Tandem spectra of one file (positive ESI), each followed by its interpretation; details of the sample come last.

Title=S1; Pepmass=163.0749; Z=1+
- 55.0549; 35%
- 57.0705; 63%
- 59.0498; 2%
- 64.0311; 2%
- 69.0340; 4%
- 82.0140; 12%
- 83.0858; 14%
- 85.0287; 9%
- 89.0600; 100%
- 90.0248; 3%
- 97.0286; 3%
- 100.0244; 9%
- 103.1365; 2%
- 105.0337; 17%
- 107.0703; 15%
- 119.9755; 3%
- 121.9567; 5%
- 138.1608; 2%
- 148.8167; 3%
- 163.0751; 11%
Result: The ion is C10H11O2+. Possibly formed in the source. Eluted at 14.2 min.

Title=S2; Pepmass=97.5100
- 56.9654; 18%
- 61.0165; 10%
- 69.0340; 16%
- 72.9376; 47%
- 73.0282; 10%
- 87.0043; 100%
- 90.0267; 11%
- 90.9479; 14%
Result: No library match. Formula: undetermined. Eluted at 14.4 min.

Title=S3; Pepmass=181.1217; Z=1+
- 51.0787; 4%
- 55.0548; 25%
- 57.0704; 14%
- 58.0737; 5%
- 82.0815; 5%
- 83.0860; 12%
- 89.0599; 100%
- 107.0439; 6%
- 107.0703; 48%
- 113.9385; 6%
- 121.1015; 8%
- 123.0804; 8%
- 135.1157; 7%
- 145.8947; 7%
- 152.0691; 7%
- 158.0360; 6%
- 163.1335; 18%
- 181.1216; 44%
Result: Likely formula C11H16O2 ([M+H]+, ion C11H17O2+). Eluted at 13.9 min.
Fragment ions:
m/z 181.1216 precursor
m/z 135.1157 C10H15+
m/z 123.0804 C8H11O+
m/z 121.1015 C9H13+
m/z 83.0860 C6H11+
m/z 57.0704 C4H9+
m/z 55.0548 C4H7+
Possible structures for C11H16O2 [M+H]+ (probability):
2-Phenylpropionaldehyde dimethyl acetal, COC(OC)C(C)c1ccccc1 0.16
other 0.84

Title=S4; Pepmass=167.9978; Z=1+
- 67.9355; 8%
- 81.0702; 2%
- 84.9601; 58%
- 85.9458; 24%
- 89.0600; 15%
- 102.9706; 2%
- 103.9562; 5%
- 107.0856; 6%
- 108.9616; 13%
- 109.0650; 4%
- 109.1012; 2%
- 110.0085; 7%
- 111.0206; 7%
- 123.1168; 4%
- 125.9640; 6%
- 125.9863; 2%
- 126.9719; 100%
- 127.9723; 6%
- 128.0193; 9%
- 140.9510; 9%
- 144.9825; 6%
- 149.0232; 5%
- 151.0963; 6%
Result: Reads as inorganic or metal-containing ion. Eluted at 14.2 min.

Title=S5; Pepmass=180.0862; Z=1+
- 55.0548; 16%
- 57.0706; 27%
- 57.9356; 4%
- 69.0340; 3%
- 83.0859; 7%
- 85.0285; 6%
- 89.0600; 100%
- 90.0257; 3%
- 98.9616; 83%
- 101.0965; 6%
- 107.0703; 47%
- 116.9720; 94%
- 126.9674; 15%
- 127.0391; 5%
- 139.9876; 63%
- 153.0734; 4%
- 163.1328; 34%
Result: Likely formula C6H10O5 ([M+NH4]+, ion C6H14NO5+). Much of the strong signal is not assigned to this ion. Eluted at 14.1 min.

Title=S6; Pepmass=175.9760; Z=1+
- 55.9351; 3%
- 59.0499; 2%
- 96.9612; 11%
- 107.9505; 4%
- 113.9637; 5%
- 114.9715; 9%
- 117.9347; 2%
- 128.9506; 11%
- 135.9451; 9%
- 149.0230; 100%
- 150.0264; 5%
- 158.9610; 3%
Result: Reads as inorganic or metal-containing ion. Eluted at 14.6 min.

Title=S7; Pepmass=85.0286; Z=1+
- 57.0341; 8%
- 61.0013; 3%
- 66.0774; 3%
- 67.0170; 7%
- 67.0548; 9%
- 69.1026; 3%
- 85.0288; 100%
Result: Likely formula C4H4O2 ([M+H]+, ion C4H5O2+). Eluted at 14.3 min.

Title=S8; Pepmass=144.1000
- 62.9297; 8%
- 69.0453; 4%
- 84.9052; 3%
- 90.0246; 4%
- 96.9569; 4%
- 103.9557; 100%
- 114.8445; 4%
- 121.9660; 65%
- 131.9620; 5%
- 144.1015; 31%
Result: Reads as inorganic or metal-containing ion. Eluted at 13.6 min.

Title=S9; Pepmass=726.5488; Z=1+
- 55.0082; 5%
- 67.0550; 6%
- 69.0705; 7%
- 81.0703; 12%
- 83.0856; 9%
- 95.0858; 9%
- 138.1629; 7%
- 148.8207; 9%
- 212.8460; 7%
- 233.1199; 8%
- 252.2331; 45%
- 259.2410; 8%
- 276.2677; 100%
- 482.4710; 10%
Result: Likely formula C41H75NO9 ([M+H]+, ion C41H76NO9+). Eluted at 13.7 min.
Fragment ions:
m/z 482.4710 C34H60N+
m/z 276.2677 C19H34N+
m/z 259.2410 C19H31+
m/z 252.2331 C16H30NO+
m/z 95.0858 C7H11+
m/z 83.0856 C6H11+
m/z 81.0703 C6H9+
m/z 69.0705 C5H9+
m/z 67.0550 C5H7+

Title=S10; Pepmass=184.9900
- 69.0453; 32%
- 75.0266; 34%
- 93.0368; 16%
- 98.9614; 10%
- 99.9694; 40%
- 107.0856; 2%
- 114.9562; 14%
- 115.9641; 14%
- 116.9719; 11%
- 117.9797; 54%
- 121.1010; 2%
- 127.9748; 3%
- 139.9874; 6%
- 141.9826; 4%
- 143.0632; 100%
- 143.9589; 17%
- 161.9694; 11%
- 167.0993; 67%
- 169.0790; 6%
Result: Reads as inorganic or metal-containing ion. This scan alone may not settle the call. Eluted at 14.1 min.

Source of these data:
Listed for the study as a whole: Bacteria, Fungi
Mass spectrometer: Q Exactive Plus
Setting: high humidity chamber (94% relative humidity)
Material: building material coupon swab
Project: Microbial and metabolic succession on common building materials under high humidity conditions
